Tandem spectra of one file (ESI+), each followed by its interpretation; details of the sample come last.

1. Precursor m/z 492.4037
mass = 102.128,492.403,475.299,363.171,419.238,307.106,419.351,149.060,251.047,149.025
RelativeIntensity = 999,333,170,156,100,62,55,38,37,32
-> Fragments with one fitting formula: 102.128 C6H16N+. Formula candidates: C30H54NO4+ (score 0.34, explains 47%). Retention time: 8.3 min.

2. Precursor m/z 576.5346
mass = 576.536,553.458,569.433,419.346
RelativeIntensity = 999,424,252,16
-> Best ion formula, uncertain: C37H70NO3+. This scan alone may not settle the call. Retention time: 8.2 min.

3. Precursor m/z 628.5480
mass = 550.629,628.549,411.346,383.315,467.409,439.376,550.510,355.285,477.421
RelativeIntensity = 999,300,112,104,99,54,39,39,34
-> The ion is C37H74NO6+. Some main peaks are unassigned, so the spectrum may be mixed. Retention time: 8.3 min.

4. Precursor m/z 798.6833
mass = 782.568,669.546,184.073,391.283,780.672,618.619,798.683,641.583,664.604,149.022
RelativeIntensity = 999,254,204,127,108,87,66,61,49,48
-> The ion is C47H92NO8+. Some main peaks are unassigned, so the spectrum may be mixed. Retention time: 8.2 min.

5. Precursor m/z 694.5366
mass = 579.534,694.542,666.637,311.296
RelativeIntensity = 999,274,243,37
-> The ion is C37H77NO8P+. This scan alone may not settle the call. Retention time: 8.2 min.

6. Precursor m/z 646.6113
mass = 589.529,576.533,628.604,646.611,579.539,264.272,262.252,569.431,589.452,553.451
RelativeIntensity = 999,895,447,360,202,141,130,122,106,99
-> The ion is C42H80NO3+. Retention time: 8.2 min.

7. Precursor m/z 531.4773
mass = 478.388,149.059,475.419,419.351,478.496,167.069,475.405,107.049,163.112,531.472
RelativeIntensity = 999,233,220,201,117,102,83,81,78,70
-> Best ion formula, uncertain: C35H63O3+. This scan alone may not settle the call. Some main peaks are unassigned, so the spectrum may be mixed. Retention time: 8.2 min.

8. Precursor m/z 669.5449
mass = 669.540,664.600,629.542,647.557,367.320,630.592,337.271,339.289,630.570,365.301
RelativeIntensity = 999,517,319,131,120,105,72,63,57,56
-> The ion is C41H74NaO5+. This ion alone may not settle the call. Retention time: 8.2 min.

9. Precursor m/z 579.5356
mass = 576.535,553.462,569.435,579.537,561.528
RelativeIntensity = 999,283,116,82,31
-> Reads as inorganic or metal-containing ion. Retention time: 8.2 min.

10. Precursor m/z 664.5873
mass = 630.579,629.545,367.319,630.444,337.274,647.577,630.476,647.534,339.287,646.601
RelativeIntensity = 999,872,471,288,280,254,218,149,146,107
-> The ion is C41H78NO5+. Retention time: 8.2 min.

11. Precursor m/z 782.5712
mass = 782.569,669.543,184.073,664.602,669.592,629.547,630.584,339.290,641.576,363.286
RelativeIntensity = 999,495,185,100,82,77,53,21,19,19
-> Probably PC 34:1, C42H82NO8P, as [M+Na]+. This ion alone may not settle the call. Retention time: 8.2 min.
Assigned peaks: 782.569: C42H82NNaO8P+ (precursor); 669.592: C41H82O4P+; 630.584: C41H76NO3+; 339.290: C21H39O3+

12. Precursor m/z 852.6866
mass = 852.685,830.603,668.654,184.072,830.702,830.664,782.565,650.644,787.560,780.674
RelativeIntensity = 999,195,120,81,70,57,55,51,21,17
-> Best ion formula, uncertain: C50H95NO7P+. Retention time: 8.2 min.

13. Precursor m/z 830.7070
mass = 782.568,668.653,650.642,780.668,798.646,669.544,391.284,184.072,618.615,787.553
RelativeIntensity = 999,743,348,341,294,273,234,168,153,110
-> Best ion formula, uncertain: C48H96NO9+. Retention time: 8.2 min.
Assigned peaks: 780.668: C47H90NO7+; 668.653: C42H86NO4+; 650.642: C42H84NO3+; 618.615: C41H80NO2+; 391.284: C24H39O4+; 184.072: C9H12O4+•

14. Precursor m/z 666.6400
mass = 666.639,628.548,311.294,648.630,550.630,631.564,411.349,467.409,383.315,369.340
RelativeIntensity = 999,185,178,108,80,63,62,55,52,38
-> Likely formula C42H83NO4 ([M+H]+, ion C42H84NO4+). Class: Sphingolipids. Retention time: 8.3 min.
Assigned peaks: 666.639: C42H84NO4+ (precursor); 648.630: C42H82NO3+; 550.630: C38H80N+; 467.409: C29H55O4+; 411.349: C25H47O4+; 383.315: C23H43O4+; 311.294: C20H39O2+

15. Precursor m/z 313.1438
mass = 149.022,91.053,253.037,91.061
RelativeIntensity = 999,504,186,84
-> The ion is C19H21O4+. This scan alone may not settle the call. Retention time: 8.2 min.

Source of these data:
Species: Mus musculus
Preparation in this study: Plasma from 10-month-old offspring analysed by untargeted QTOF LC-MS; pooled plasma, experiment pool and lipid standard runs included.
Material: plasma
Treatment: maternal Mediterranean diet plus BPA
Time: 10 months
Data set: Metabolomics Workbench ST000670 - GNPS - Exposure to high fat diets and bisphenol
